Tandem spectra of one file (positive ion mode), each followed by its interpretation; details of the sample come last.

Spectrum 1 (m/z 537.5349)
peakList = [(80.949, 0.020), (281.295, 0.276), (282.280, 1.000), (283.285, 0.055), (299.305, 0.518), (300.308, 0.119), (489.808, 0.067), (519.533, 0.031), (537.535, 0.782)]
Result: Tentatively N-[2-(hexadecanoylamino)ethyl]hexadecanamide, CCCCCCCCCCCCCCCC(=O)NCCNC(=O)CCCCCCCCCCCCCCC or a related isomer (C34H68N2O2, [M+H]+). Class: Fatty Acyls. This scan alone may not settle the call. (p = 0.63). Elutes at 6.0 min.
Peak formulas, by exact mass: 281.295: C18H37N2+; 282.280: C18H36NO+; 299.305: C18H39N2O+; 537.535: C34H69N2O2+ (precursor)
Candidates for C34H68N2O2 [M+H]+, with the chance of each: N-[2-(hexadecanoylamino)ethyl]hexadecanamide, CCCCCCCCCCCCCCCC(=O)NCCNC(=O)CCCCCCCCCCCCCCC (63%); other (37%)

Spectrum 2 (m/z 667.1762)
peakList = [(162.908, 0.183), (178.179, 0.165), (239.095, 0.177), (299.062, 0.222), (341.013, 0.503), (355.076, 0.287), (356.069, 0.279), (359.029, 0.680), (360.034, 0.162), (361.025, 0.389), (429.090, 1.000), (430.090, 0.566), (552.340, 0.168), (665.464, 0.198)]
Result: Likely siloxane background ion. This scan alone may not settle the call. (p = 0.93). Elutes at 6.1 min.

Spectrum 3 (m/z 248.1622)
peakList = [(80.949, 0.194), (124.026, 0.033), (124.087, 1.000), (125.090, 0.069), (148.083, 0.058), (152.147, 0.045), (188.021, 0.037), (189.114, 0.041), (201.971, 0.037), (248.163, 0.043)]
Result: Ranked ion formulas (unconfirmed): C15H22NO2+ (score 0.10, explains 41%). Elutes at 6.2 min.

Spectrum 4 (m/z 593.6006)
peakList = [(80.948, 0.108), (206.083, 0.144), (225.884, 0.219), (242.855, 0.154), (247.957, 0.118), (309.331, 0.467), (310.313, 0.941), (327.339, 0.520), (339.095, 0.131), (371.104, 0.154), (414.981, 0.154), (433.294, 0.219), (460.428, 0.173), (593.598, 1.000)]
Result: Tentative composition C38H77N2O2+. Elutes at 6.2 min.

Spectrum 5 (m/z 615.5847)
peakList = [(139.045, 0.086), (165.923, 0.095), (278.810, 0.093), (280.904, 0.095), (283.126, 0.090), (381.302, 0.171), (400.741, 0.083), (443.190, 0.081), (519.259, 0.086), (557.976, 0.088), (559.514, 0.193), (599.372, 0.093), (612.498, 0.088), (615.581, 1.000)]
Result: Tentative composition C38H76N2NaO2+. This ion alone may not settle the call. Elutes at 6.3 min.

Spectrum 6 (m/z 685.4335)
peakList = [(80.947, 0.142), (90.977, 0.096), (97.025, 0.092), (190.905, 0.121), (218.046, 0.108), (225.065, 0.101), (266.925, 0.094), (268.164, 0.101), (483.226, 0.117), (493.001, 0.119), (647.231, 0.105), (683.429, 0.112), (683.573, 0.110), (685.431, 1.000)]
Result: Ion formula C42H63NaO4P+; adduct and structure open. This ion alone may not settle the call. Elutes at 6.3 min.

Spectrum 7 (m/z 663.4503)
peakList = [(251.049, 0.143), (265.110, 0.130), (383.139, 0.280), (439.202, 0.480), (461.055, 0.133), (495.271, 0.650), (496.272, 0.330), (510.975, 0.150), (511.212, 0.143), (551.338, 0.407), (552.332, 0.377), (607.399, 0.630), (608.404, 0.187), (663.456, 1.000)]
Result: Tentative composition C42H64O4P+. Some main peaks are unassigned, so the spectrum may be mixed. Elutes at 6.3 min.

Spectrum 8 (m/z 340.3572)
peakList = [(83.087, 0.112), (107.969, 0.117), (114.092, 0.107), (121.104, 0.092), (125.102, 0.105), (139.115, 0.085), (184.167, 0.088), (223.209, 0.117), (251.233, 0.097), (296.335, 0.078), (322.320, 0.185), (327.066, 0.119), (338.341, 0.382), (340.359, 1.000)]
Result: Tentative composition C22H46NO+. This scan alone may not settle the call. Elutes at 6.3 min.

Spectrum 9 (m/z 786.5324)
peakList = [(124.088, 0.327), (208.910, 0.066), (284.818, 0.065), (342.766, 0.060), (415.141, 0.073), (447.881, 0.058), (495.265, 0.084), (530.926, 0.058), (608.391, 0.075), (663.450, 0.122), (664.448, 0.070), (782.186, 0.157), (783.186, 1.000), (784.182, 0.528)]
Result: Tentative composition C42H77NO10P+. This scan alone may not settle the call. Some main peaks are unassigned, so the spectrum may be mixed. Elutes at 6.4 min.

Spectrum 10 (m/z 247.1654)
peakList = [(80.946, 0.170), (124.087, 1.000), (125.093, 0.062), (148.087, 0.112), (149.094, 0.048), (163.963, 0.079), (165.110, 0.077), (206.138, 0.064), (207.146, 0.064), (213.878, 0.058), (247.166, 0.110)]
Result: Tentative composition C12H19N6+. This scan alone may not settle the call. (p = 0.88). Elutes at 6.5 min.
Peak formulas, by exact mass: 124.087: C6H10N3+; 148.087: C8H10N3+; 206.138: C10H16N5+; 247.166: C12H19N6+ (precursor)

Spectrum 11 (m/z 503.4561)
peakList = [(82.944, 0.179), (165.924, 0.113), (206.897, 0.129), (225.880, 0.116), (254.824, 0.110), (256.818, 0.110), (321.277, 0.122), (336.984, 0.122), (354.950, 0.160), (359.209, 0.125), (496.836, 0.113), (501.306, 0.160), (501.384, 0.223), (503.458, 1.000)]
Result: Ion formula C30H60N2NaO2+; adduct and structure open. This ion alone may not settle the call. Some main peaks are unassigned, so the spectrum may be mixed. Elutes at 6.5 min.

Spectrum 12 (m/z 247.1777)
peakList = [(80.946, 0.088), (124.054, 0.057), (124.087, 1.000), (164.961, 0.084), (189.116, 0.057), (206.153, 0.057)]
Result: Ranked ion formulas (unconfirmed): C15H23N2O+ (score 0.33, explains 64%). Elutes at 6.7 min.

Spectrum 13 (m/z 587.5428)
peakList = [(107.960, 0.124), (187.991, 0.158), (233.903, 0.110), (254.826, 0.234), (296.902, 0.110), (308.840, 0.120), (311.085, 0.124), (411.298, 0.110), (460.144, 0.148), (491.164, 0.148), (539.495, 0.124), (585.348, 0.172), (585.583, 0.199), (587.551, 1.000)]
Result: Tentative composition C36H72N2NaO2+. This ion alone may not settle the call. Some main peaks are unassigned, so the spectrum may be mixed. Elutes at 6.7 min.

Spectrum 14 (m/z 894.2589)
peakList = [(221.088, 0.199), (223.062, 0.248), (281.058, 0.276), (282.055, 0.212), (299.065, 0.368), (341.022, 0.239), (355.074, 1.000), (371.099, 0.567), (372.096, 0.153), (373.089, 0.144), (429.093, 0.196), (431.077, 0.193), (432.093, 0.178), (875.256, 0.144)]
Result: Likely siloxane background ion. This scan alone may not settle the call. (p = 0.93). Elutes at 6.8 min.

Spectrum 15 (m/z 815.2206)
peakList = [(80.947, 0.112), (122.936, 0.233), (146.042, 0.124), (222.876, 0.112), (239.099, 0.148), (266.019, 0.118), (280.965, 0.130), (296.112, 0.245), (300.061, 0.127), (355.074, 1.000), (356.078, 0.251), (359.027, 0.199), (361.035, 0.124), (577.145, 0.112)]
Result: Likely siloxane background ion. This scan alone may not settle the call. (p = 0.88). Elutes at 6.8 min.

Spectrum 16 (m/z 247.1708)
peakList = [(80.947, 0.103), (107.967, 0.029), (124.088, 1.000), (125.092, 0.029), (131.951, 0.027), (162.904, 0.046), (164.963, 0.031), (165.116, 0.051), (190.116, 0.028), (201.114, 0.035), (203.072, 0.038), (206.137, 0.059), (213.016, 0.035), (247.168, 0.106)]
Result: Tentative composition C16H23O2+. This scan alone may not settle the call. (p = 0.84). Elutes at 6.9 min.

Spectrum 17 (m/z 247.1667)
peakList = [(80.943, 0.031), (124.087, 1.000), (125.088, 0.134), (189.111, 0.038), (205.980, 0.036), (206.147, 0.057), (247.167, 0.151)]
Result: Tentative composition C12H19N6+. (p = 0.74). Elutes at 6.9 min.
Peak formulas, by exact mass: 124.087: C6H10N3+; 247.167: C12H19N6+ (precursor)

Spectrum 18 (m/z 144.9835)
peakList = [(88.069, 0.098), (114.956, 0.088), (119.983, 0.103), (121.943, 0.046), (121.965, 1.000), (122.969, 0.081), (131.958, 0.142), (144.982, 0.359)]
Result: Likely inorganic or metal-containing ion. (p = 0.80). Elutes at 7.0 min.

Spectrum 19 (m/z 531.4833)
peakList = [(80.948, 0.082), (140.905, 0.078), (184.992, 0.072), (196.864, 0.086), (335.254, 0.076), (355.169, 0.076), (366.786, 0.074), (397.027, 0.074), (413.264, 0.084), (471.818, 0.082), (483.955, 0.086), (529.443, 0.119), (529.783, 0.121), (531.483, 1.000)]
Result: Ion formula C32H64N2NaO2+; adduct and structure open. This ion alone may not settle the call. Elutes at 7.1 min.

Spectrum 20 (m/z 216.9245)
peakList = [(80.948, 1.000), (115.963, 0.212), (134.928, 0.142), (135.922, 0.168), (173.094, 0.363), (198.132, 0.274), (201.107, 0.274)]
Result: Probably not a sample metabolite as such: salt cluster ion, C2O2ClF3Na3+. This scan alone may not settle the call. (p = 0.95). Elutes at 7.1 min.

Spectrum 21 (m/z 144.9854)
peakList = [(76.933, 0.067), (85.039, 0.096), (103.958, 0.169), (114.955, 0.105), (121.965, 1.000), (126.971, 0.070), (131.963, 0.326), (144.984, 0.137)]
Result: Likely inorganic or metal-containing ion. This scan alone may not settle the call. (p = 0.77). Elutes at 7.1 min.

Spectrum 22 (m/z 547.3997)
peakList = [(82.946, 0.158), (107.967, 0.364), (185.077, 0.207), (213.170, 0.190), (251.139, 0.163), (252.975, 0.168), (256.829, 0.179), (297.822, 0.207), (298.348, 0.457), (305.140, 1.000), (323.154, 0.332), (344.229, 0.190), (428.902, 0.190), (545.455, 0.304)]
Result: Tentative composition C33H55O6+. Some main peaks are unassigned, so the spectrum may be mixed. Elutes at 7.2 min.

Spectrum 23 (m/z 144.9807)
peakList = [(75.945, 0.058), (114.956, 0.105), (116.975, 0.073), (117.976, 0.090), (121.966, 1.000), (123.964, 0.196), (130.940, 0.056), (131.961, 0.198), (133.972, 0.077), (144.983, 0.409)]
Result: Likely inorganic or metal-containing ion. (p = 0.80). Elutes at 7.2 min.

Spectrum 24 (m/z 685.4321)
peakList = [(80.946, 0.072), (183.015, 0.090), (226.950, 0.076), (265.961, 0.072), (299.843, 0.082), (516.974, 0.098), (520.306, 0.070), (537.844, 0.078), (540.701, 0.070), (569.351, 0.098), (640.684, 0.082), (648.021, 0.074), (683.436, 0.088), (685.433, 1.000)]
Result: Tentative composition C42H63NaO4P+. This ion alone may not settle the call. Elutes at 7.3 min.

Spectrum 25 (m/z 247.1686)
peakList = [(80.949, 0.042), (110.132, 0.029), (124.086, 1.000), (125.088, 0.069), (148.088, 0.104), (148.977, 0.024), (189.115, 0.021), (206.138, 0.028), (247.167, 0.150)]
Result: Tentative composition C16H23O2+. (p = 0.54). Elutes at 7.4 min.

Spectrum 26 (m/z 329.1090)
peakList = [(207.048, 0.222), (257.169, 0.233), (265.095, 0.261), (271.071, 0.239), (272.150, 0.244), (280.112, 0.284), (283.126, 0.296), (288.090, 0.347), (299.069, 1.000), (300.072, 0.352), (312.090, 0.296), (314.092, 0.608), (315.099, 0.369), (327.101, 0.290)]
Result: No confident match or formula. Elutes at 7.4 min.

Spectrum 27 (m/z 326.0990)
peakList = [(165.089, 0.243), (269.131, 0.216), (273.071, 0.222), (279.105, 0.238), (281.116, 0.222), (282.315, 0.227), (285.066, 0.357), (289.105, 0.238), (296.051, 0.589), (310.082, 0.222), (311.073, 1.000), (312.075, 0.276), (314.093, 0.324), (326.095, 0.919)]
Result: Tentative composition C16H17NNaO5+. Elutes at 7.4 min.

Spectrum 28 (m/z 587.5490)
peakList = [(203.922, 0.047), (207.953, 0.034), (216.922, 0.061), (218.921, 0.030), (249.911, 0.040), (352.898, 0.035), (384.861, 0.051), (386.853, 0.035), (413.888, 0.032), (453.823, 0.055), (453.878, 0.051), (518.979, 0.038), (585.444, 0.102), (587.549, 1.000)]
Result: Ion formula C36H72N2NaO2+; adduct and structure open. This ion alone may not settle the call. Elutes at 7.5 min.

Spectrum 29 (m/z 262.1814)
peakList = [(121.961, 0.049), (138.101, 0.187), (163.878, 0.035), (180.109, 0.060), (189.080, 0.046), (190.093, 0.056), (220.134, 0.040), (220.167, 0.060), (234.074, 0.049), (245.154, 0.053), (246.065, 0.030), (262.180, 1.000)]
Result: Tentative composition C16H24NO2+. This scan alone may not settle the call. Elutes at 7.5 min.

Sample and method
Source: Homo sapiens
Mass spectrometer: maXis
Run type: standard
Study: DrugMetabolism
Repository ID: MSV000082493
